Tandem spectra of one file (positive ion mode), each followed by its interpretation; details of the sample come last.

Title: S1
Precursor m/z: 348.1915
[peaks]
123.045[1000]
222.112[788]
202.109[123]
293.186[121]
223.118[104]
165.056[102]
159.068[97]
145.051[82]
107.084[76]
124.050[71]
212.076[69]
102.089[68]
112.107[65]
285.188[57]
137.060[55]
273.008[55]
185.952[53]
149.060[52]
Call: Best ion formula, uncertain: C18H26N3O4+. This ion alone may not settle the call. Eluted at 53 s.

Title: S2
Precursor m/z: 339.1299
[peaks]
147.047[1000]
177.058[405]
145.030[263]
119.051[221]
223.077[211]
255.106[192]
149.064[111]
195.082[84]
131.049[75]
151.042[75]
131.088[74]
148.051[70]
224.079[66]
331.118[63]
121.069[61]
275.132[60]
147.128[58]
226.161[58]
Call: Fragment formulas: 223.077 C15H11O2+, 145.030 C9H5O2+, 119.051 C8H7O+. Likely formula C19H18N2O4 ([M+H]+, ion C19H19N2O4+). Eluted at 314 s.

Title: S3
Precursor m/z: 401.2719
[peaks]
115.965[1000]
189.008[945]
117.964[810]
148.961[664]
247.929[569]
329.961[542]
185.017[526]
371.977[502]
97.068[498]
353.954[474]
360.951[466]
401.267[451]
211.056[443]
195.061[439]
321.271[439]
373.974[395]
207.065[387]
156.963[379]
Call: Best ion formula, uncertain: C25H37O4+. This scan alone may not settle the call. Some main peaks are unassigned, so the spectrum may be mixed. Eluted at 667 s.

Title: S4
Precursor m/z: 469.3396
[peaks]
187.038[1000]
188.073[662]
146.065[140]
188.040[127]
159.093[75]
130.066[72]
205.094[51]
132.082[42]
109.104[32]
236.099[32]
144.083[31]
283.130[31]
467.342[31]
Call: Peaks explained: 187.038 C11H7O3+, 159.093 C10H11N2+. Best ion formula, uncertain: C29H45N2O3+. Eluted at 738 s.

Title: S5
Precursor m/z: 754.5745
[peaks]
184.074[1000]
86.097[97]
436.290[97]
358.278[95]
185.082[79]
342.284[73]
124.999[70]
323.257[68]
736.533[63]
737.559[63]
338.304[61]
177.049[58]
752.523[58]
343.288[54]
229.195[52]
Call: Best ion formula, uncertain: C41H82NNaO7P+. This ion alone may not settle the call. Eluted at 805 s.

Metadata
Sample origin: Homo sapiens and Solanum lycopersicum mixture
Mass spectrometer: maXis
Study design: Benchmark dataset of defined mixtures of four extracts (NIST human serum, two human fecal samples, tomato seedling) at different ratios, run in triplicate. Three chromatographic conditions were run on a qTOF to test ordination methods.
Run details: extract: 70/30 methanol/water, SPE Oasis HLB; material: mixture of human serum (NIST SRM 1950), human fecal extracts and tomato seedling extract; serum percent: 50
Dataset: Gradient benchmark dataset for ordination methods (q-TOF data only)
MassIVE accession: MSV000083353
